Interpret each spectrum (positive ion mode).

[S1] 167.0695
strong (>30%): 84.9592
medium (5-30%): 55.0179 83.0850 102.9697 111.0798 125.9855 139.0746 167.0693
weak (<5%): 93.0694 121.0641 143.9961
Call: Composition C9H11O3+; not identified further. Some main peaks are unassigned, so the spectrum may be mixed. Observed at 5.7 min.

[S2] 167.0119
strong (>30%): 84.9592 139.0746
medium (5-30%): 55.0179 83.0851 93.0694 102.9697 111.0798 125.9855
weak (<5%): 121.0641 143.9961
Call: Likely inorganic or metal-containing ion. This scan alone may not settle the call. Estimated probability 0.78. Observed at 5.7 min.

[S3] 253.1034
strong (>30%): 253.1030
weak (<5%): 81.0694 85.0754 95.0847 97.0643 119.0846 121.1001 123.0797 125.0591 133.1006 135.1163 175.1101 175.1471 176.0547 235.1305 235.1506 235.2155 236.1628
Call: Likely formula C11H18O5 ([M+Na]+, ion C11H18NaO5+). This scan alone may not settle the call. Estimated probability 0.80. Observed at 5.7 min.
Peak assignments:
- 81.0694 C6H9+
- 95.0847 C7H11+
- 97.0643 C6H9O+
- 119.0846 C9H11+
- 121.1001 C9H13+
- 123.0797 C8H11O+
- 125.0591 C7H9O2+
- 133.1006 C10H13+
- 135.1163 C10H15+
- 253.1030 precursor

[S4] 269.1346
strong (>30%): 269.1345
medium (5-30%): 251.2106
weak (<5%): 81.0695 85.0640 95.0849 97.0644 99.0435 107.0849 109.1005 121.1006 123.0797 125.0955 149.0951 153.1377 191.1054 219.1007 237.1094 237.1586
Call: Tentative composition C12H22NaO5+. Another ion of the same compound would help confirm this. Observed at 5.8 min.

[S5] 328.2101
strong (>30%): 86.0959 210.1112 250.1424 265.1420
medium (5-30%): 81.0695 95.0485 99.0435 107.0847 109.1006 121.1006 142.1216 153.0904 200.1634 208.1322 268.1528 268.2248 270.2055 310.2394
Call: Tentative composition C17H30NO5+. Estimated probability 0.86. Observed at 5.8 min.
Peak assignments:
- 81.0695 C6H9+
- 95.0485 C6H7O+
- 99.0435 C5H7O2+
- 107.0847 C8H11+
- 109.1006 C8H13+
- 121.1006 C9H13+
- 153.0904 C9H13O2+
- 200.1634 C11H22NO2+
- 208.1322 C12H18NO2+
- 210.1112 C11H16NO3+
- 250.1424 C14H20NO3+ (loss of C3H10O2)
- 265.1420 C15H21O4+ (loss of C2H9NO)
- 268.1528 C14H22NO4+ (loss of C3H8O)
- 270.2055 C15H28NO3+ (loss of C2H2O2)

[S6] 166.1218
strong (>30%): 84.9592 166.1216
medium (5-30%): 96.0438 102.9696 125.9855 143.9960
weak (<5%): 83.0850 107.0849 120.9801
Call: Tentative composition C10H16NO+. Some main peaks are unassigned, so the spectrum may be mixed. Observed at 5.8 min.

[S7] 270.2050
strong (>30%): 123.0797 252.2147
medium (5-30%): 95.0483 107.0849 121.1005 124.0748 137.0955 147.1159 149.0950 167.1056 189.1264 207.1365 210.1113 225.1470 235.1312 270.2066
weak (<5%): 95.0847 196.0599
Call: Tentative composition C15H28NO3+. Estimated probability 0.79. Observed at 5.8 min.
Peak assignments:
- 95.0483 C6H7O+
- 95.0847 C7H11+
- 107.0849 C8H11+
- 121.1005 C9H13+
- 123.0797 C8H11O+
- 137.0955 C9H13O+
- 147.1159 C11H15+
- 167.1056 C10H15O2+
- 189.1264 C13H17O+ (loss of C2H11NO2)
- 207.1365 C13H19O2+ (loss of C2H9NO)
- 225.1470 C13H21O3+ (loss of C2H7N)
- 270.2066 precursor

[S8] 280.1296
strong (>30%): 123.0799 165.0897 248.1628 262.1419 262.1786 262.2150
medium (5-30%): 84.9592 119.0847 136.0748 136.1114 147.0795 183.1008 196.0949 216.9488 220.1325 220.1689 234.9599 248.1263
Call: Composition C13H23KNO3+; not identified further. Another ion of the same compound would help confirm this. Observed at 5.8 min.

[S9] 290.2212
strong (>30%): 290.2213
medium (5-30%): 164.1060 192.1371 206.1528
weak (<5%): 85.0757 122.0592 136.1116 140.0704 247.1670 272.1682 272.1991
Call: Ranked ion formulas (unconfirmed): C17H28N3O+ (score 0.88, explains 83%). If right, neutral C17H27N3O, [M+H]+. Under C17H28N3O+: assigned ions: 206.1528 C13H20NO+, 192.1371 C12H18NO+, 164.1060 C10H14NO+, 122.0592 C7H8NO+. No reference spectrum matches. Observed at 5.8 min.

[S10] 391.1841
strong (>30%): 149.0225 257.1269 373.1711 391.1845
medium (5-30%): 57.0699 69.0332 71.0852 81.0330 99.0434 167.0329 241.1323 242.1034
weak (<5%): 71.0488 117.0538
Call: Likely formula C20H26N2O6 ([M+H]+, ion C20H27N2O6+). Estimated probability 0.76. Observed at 5.9 min.
Peak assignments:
- 57.0699 C4H9+
- 69.0332 C4H5O+
- 71.0852 C5H11+
- 81.0330 C5H5O+
- 99.0434 C5H7O2+
- 149.0225 C8H5O3+
- 167.0329 C8H7O4+
- 241.1323 C15H17N2O+
- 242.1034 C14H14N2O2+•
- 257.1269 C15H17N2O2+
- 391.1845 precursor

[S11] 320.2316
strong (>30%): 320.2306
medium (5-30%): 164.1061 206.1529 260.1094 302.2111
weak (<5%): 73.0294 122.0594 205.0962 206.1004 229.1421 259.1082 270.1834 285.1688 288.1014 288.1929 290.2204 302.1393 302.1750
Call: Losses from the precursor: CH2O to 290.2204. Fragments with one fitting formula: 164.1061 C10H14NO+, 122.0594 C7H8NO+. Formula: undetermined. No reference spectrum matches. Observed at 5.9 min.

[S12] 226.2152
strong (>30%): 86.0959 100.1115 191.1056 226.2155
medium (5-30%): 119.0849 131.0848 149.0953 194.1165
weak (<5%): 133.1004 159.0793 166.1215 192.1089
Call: Fragments with one fitting formula: 100.1115 C6H14N+, 86.0959 C5H12N+. Commonly read as 86.0959 (leucine or isoleucine immonium), though other structures fit. Formula: undetermined. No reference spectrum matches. Observed at 5.9 min.

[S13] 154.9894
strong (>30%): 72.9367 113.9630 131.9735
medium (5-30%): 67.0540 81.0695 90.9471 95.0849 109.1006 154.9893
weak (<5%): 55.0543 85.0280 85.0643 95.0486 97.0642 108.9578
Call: Likely iron adduct ion: FeC4H7N2O+. Estimated probability 0.95. Observed at 5.9 min.

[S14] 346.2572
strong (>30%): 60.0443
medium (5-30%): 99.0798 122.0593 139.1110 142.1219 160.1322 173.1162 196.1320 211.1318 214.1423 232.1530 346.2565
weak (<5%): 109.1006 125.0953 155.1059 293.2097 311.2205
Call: Likely formula C18H35NO5 ([M+H]+, ion C18H36NO5+). This scan alone may not settle the call. Estimated probability 0.72. Observed at 5.9 min.
Peak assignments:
- 60.0443 C2H6NO+
- 99.0798 C6H11O+
- 109.1006 C8H13+
- 122.0593 C7H8NO+
- 139.1110 C9H15O+
- 142.1219 C8H16NO+
- 155.1059 C9H15O2+
- 160.1322 C8H18NO2+
- 173.1162 C9H17O3+
- 214.1423 C11H20NO3+
- 232.1530 C11H22NO4+
- 346.2565 precursor

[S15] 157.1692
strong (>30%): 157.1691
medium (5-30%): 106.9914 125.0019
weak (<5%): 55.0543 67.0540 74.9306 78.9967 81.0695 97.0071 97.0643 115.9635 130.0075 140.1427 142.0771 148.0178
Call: Fragments with one fitting formula: 140.1427 C9H18N+. Formula: undetermined. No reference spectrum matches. Observed at 5.9 min.

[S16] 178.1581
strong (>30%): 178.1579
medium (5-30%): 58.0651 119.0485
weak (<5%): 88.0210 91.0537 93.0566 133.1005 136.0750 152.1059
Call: Tentative composition C12H20N+. Observed at 5.9 min.

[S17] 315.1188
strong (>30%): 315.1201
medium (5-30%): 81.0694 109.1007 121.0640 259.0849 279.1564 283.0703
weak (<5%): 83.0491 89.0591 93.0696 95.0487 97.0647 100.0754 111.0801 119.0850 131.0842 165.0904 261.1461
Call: Fragments with one fitting formula: 165.0904 C10H13O2+, 121.0640 C8H9O+, 119.0850 C9H11+, 111.0801 C7H11O+, 109.1007 C8H13+, 100.0754 C5H10NO+, 97.0647 C6H9O+, 95.0487 C6H7O+, 93.0696 C7H9+, 89.0591 C4H9O2+, 83.0491 C5H7O+, 81.0694 C6H9+. Commonly read as 89.0591 (polyethylene glycol unit), though other structures fit. Formula: undetermined. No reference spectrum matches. Observed at 6.0 min.

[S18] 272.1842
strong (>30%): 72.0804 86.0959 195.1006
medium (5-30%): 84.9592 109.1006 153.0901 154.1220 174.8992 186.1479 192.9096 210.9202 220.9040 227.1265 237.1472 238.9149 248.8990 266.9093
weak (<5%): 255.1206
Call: Tentative composition C14H26NO4+. Estimated probability 0.79. Observed at 6.1 min.
Peak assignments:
- 109.1006 C8H13+
- 153.0901 C9H13O2+
- 154.1220 C9H16NO+
- 186.1479 C10H20NO2+ (loss of C4H6O2)
- 195.1006 C11H15O3+ (loss of C3H11NO)
- 227.1265 C12H19O4+ (loss of C2H7N)
- 237.1472 C14H21O3+ (loss of H2O + NH3)

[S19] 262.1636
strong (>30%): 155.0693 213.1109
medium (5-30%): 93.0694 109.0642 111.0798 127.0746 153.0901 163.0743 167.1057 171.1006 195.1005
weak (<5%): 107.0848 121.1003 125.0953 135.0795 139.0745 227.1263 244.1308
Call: Likely formula C12H20O5 ([M+NH4]+, ion C12H24NO5+). Estimated probability 0.99. Observed at 6.1 min.
Peak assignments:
- 93.0694 C7H9+
- 109.0642 C7H9O+
- 111.0798 C7H11O+
- 125.0953 C8H13O+
- 127.0746 C7H11O2+
- 153.0901 C9H13O2+
- 163.0743 C10H11O2+ (loss of C2H13NO3)
- 167.1057 C10H15O2+ (loss of C2H9NO3)
- 171.1006 C9H15O3+ (loss of C3H9NO2)
- 195.1005 C11H15O3+ (loss of CH9NO2)
- 213.1109 C11H17O4+ (loss of CH7NO)
- 227.1263 C12H19O4+ (loss of H2O + NH3)

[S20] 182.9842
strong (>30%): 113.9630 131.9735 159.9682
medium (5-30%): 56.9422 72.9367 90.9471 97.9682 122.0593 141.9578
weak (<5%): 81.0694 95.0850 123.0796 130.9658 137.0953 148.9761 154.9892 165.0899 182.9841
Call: Likely inorganic or metal-containing ion. Estimated probability 0.80. Observed at 6.1 min.

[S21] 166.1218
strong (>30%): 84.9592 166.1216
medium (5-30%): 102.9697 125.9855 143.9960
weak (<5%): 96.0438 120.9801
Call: Tentative composition C10H16NO+. Some main peaks are unassigned, so the spectrum may be mixed. Observed at 6.1 min.

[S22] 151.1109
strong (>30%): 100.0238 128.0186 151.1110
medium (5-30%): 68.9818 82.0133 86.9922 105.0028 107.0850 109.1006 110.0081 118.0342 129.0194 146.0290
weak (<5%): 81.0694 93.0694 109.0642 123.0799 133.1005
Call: Composition C10H15O+; not identified further. Some main peaks are unassigned, so the spectrum may be mixed. Observed at 6.2 min.

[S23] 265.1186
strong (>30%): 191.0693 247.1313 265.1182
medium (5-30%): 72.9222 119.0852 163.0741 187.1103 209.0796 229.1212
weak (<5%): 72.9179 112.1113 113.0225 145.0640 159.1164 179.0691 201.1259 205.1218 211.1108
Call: Composition C13H22KO3+; not identified further. Another ion of the same compound would help confirm this. Some main peaks are unassigned, so the spectrum may be mixed. Observed at 6.2 min.

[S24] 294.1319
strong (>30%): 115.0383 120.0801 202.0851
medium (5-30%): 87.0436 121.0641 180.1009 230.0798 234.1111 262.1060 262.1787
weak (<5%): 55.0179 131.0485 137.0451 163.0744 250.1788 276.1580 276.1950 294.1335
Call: [M+H]+ of C15H19NO5, probably COC(=O)CCC(=O)NC(Cc1ccccc1)C(=O)OC. Estimated probability 0.74. Observed at 6.2 min.
Possible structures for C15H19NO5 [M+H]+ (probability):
- COC(=O)CCC(=O)NC(Cc1ccccc1)C(=O)OC: 0.74
- not listed: 0.26
Peak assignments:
- 87.0436 C4H7O2+ from *CCC(=O)OC
- 115.0383 C5H7O3+ from *C(=O)CCC(=O)OC
- 120.0801 C8H10N+ phenylalanine immonium
- 121.0641 C8H9O+
- 163.0744 C10H11O2+ from *C(Cc1ccccc1)C(=O)OC
- 180.1009 C10H14NO2+ from *NC(Cc1ccccc1)C(=O)OC
- 202.0851 C12H12NO2+ (loss of C3H8O3)
- 230.0798 C13H12NO3+ (loss of C2H8O2)
- 234.1111 C13H16NO3+ (loss of C2H4O2)
- 262.1060 C14H16NO4+ (loss of CH4O)
- 294.1335 precursor

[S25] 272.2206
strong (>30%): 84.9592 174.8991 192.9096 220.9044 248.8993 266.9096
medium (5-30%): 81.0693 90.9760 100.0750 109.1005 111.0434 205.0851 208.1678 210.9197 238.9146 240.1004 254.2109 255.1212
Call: Tentative composition C15H30NO3+. This scan alone may not settle the call. Some main peaks are unassigned, so the spectrum may be mixed. Observed at 6.2 min.

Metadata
Source given for the study: environmental samples
Method: laboratory 30
Material: algae extract
Extract: PPL solid-phase extraction
Project: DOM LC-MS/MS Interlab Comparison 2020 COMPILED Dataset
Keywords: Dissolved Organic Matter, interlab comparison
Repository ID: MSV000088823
